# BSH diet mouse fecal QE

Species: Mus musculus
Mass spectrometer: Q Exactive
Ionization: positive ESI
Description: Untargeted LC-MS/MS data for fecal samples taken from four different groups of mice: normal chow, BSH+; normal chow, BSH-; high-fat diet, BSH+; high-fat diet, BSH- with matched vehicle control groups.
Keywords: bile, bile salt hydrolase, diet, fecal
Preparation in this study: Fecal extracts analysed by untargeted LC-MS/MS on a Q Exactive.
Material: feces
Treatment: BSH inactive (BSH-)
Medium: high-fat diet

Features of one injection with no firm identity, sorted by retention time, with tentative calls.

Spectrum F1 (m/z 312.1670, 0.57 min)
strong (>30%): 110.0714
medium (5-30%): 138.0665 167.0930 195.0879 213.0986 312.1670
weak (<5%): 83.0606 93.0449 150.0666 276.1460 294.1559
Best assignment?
[M+H]+ of C13H21N5O4; a weak lead is CC(C)C(NC(=O)CNC(=O)C(N)Cc1cnc[nH]1)C(=O)O or something close to it. Class: Polypeptides. (p = 0.51).
Candidates for C13H21N5O4 [M+H]+, with the chance of each: 51% CC(C)C(NC(=O)CNC(=O)C(N)Cc1cnc[nH]1)C(=O)O; 49% something else

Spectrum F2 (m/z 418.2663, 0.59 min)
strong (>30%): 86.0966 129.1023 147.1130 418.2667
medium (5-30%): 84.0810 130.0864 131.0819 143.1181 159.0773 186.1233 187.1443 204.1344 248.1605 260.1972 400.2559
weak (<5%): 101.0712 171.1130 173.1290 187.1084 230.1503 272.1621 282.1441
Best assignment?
Neutral losses: H2O to 400.2559. Tentative composition C18H36N5O6+. (p = 0.59)

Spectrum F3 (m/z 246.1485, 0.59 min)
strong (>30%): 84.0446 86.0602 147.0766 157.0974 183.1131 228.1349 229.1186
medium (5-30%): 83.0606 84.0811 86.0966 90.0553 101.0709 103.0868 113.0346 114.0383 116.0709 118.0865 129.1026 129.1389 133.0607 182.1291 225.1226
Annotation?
Fragments with one fitting formula: 118.0865 C5H12NO2+, 116.0709 C5H10NO2+, 90.0553 C3H8NO2+, 86.0966 C5H12N+, 86.0602 C4H8NO+, 84.0811 C5H10N+, 84.0446 C4H6NO+, 83.0606 C4H7N2+.
